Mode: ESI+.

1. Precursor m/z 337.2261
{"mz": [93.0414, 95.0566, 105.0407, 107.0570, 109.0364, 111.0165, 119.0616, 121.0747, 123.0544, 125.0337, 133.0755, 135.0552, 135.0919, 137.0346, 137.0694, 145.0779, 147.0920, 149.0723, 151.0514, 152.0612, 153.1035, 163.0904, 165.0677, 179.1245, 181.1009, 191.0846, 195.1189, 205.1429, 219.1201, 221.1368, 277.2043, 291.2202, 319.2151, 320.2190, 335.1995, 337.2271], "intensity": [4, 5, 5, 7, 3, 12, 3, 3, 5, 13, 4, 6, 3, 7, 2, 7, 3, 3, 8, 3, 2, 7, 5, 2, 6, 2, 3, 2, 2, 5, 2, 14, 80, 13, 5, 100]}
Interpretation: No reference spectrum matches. No formula scored well. Neutral losses: H2O to 319.2151, CH2O2 to 291.2202. Small ions: 125.0337 C5H5N2O2+. Elutes at 4.8 min.

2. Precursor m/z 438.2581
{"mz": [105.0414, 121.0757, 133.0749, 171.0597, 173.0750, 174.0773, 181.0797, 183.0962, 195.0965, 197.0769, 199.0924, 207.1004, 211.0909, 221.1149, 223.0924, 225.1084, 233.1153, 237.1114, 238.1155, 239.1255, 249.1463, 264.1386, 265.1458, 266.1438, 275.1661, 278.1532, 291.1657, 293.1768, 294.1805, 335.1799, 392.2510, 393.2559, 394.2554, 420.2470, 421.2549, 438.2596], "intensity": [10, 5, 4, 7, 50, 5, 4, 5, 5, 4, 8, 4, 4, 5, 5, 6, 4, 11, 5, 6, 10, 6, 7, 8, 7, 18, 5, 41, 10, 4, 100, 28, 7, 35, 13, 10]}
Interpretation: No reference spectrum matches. No formula scored well. Neutral losses: H2O to 420.2470, CH2O2 to 392.2510. Small ions: 121.0757 C7H9N2+. Elutes at 4.6 min.

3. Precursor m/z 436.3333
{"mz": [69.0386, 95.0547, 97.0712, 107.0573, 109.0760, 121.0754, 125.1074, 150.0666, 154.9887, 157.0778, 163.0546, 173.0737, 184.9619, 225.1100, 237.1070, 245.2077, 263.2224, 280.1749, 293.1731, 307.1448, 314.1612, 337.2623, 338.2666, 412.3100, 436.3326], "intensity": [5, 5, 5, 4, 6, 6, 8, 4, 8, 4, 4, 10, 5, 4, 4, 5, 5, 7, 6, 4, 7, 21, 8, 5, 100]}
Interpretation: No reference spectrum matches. No formula scored well. Small ions: 125.1074 C7H13N2+, 121.0754 C7H9N2+, 109.0760 C6H9N2+. Elutes at 6.1 min.

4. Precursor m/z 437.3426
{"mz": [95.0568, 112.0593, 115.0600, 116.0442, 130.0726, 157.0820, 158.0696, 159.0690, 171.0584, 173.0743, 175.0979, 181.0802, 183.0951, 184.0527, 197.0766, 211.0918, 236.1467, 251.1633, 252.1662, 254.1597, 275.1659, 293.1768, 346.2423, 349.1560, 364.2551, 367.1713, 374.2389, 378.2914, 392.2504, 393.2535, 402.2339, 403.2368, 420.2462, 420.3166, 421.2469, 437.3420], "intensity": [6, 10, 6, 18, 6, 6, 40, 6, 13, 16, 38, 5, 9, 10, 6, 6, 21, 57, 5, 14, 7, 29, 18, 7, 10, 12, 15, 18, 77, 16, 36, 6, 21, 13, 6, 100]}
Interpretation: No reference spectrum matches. No formula scored well. Neutral losses: NH3 to 420.3166. Elutes at 4.8 min.

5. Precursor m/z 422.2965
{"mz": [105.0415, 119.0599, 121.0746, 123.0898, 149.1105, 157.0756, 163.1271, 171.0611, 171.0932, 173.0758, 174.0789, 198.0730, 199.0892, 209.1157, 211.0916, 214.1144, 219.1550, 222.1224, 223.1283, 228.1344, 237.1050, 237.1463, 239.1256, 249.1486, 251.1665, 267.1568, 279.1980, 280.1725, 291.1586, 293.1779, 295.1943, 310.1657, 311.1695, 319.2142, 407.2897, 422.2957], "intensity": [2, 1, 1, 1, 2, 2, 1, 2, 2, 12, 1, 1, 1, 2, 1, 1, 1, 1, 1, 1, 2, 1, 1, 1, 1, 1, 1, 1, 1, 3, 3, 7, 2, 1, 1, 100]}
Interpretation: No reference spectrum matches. No formula scored well. Small ions: 157.0756 C10H9N2+, 119.0599 C7H7N2+. Elutes at 5.5 min.

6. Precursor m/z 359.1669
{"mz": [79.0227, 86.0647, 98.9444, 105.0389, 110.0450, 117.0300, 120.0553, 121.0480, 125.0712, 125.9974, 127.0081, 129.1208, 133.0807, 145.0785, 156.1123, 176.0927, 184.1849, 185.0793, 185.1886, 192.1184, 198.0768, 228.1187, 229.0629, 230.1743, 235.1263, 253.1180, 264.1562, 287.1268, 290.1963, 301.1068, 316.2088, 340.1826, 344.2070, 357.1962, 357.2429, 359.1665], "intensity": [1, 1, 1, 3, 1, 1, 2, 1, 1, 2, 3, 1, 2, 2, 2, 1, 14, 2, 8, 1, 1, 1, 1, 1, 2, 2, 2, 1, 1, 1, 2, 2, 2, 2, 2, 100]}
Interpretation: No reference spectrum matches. No formula scored well. Small ions: 156.1123 C7H14N3O+, 125.0712 C6H9N2O+, 120.0553 C6H6N3+. Elutes at 4.1 min.

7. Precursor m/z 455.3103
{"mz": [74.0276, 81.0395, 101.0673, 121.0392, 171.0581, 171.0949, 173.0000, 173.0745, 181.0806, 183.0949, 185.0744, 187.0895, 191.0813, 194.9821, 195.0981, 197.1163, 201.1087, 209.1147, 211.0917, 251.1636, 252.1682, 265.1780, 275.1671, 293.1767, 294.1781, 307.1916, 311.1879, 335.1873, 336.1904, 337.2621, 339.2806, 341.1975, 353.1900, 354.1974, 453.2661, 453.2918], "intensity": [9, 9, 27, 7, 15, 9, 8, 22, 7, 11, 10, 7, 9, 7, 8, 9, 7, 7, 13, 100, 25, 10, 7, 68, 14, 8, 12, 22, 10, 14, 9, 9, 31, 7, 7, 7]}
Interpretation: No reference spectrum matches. No formula scored well. Elutes at 5.3 min.

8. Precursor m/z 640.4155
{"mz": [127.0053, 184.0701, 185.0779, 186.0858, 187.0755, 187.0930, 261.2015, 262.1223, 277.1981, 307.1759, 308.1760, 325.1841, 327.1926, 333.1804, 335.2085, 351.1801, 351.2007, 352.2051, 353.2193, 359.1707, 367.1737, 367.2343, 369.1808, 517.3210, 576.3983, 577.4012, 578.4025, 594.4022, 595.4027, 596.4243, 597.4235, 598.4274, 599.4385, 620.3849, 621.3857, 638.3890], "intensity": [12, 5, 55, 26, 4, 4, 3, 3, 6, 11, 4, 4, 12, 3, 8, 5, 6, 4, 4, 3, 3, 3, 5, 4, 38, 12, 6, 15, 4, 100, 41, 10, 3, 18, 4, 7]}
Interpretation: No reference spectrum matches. No formula scored well. Neutral losses: CO2 to 596.4243, CH2O2 + H2O to 576.3983. Elutes at 4.2 min.

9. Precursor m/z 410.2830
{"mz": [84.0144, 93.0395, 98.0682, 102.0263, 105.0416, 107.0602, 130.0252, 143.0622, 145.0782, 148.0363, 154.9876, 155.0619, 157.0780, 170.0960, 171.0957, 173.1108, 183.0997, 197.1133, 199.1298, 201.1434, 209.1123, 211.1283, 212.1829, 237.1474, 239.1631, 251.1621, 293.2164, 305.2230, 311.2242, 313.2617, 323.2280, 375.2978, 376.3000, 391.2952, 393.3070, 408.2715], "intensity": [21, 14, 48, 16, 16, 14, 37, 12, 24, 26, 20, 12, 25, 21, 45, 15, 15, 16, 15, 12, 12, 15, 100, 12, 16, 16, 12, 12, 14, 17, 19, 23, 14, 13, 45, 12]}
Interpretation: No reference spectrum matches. No formula scored well. Small ions: 170.0960 C12H12N+, 107.0602 C6H7N2+. Elutes at 5.3 min.

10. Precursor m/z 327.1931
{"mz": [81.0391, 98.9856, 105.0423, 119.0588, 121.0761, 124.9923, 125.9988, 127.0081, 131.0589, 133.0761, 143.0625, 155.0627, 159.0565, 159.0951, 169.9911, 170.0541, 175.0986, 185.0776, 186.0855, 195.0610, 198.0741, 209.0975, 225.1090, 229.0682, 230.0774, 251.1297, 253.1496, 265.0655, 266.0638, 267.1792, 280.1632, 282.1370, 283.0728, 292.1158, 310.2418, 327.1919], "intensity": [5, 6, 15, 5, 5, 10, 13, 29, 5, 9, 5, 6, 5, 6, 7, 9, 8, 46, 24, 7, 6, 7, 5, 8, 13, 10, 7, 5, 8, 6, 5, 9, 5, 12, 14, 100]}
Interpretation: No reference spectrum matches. No formula scored well. Small ions: 133.0761 C8H9N2+, 121.0761 C7H9N2+. Elutes at 4.1 min.

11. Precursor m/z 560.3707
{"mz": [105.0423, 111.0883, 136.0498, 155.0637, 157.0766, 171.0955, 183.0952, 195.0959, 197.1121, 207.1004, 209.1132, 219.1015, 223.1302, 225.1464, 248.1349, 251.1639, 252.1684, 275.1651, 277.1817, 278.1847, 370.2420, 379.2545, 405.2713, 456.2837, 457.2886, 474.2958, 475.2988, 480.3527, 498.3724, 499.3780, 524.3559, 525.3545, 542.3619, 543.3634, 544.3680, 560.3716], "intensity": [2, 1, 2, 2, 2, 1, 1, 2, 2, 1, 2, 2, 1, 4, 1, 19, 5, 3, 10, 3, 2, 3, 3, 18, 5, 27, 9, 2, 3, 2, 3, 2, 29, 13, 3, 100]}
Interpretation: Tentative composition C31H50N3O6+. Elutes at 4.5 min.
Peak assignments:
136.0498: C6H6N3O+
157.0766: C10H9N2+
209.1132: C7H17N2O5+
219.1015: C13H15O3+
225.1464: C11H19N3O2+•
251.1639: C15H23O3+
275.1651: C17H23O3+
277.1817: C20H23N+•
456.2837: C26H38N3O4+
474.2958: C26H40N3O5+ (C5H10O lost)
560.3716: C31H50N3O6+ precursor

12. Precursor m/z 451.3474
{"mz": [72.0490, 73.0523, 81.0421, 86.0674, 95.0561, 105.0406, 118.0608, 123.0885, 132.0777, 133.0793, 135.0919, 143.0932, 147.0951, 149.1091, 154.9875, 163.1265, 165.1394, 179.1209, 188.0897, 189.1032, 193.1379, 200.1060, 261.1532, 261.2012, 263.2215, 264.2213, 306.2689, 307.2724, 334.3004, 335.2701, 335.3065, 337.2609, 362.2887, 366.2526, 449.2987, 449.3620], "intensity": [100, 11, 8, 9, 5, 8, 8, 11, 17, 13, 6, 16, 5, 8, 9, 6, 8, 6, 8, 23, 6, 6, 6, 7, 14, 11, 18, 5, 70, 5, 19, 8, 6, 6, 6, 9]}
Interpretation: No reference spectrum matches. No formula scored well. Small ions: 165.1394 C10H17N2+, 135.0919 C8H11N2+. Elutes at 5.7 min.

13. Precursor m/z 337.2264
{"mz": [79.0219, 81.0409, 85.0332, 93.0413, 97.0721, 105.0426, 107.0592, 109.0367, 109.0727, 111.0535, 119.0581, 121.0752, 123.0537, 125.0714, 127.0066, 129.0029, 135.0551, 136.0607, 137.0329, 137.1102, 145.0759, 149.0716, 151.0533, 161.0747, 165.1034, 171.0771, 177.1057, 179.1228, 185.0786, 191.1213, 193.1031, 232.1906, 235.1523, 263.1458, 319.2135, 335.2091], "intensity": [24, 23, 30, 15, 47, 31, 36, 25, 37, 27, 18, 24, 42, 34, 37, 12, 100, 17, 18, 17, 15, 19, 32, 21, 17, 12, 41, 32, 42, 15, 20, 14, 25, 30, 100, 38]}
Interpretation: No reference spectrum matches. No formula scored well. Small ions: 145.0759 C9H9N2+, 125.0714 C6H9N2O+, 121.0752 C7H9N2+. Elutes at 4.3 min.

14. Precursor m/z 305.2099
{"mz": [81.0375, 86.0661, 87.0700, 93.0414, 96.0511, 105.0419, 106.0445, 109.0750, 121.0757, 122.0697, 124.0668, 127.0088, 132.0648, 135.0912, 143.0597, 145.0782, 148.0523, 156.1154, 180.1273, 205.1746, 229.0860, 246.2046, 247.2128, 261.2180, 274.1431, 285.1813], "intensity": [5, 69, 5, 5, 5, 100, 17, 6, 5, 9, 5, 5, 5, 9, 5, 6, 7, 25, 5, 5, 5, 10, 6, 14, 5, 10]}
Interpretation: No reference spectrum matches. No formula scored well. Elutes at 4.1 min.

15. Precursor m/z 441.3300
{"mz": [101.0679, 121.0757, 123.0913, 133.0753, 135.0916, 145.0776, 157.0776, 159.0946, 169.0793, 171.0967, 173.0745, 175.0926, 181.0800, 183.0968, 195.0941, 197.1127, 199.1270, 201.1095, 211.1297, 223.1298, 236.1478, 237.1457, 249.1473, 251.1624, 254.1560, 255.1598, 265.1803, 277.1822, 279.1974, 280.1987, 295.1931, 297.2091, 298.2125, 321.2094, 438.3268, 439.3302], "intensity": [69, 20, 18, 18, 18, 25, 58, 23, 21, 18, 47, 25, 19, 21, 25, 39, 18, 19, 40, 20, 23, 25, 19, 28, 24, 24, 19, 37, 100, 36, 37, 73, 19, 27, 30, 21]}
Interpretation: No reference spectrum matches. No formula scored well. Small ions: 135.0916 C8H11N2+, 133.0753 C8H9N2+, 123.0913 C7H11N2+, 121.0757 C7H9N2+. Elutes at 4.9 min.

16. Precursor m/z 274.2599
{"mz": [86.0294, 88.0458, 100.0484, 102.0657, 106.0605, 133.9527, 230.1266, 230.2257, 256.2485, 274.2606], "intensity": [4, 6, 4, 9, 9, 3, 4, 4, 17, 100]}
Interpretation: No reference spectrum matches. No formula scored well. Neutral losses: H2O to 256.2485. Small ions: 102.0657 C3H8N3O+. Elutes at 9.3 min.

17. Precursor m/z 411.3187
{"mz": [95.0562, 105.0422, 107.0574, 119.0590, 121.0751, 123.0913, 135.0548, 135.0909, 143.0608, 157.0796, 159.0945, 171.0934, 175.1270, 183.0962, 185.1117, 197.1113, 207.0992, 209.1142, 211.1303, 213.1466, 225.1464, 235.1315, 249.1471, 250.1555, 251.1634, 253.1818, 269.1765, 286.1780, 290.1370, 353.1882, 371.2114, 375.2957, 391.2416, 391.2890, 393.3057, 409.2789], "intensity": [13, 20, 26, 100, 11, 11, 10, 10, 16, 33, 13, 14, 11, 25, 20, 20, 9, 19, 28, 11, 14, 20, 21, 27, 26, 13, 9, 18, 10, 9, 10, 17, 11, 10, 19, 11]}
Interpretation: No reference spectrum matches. No formula scored well. Neutral losses: H2O to 393.3057, 2 H2O to 375.2957. Small ions: 143.0608 C9H7N2+, 135.0909 C8H11N2+, 123.0913 C7H11N2+. Elutes at 4.6 min.

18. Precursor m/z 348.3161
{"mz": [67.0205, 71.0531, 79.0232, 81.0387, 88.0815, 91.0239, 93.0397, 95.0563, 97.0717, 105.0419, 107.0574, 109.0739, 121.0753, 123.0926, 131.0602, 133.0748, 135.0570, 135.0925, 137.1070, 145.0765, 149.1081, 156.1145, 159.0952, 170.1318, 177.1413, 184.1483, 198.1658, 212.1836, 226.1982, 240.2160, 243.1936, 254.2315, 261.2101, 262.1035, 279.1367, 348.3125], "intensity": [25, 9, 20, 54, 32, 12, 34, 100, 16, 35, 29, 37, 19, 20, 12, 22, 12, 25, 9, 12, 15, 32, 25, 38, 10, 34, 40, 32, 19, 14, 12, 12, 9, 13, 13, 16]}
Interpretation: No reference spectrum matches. No formula scored well. Small ions: 145.0765 C9H9N2+, 137.1070 C8H13N2+, 131.0602 C8H7N2+, 121.0753 C7H9N2+. Elutes at 5.5 min.

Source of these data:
Sample origin: Lepiota spheniscuspora
Instrument: impact HD
Extract: methanol
Material: mushroom fruiting body tissue
Setting: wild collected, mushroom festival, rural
Title: Mount Pisgah Mushrooms 2019 Samples
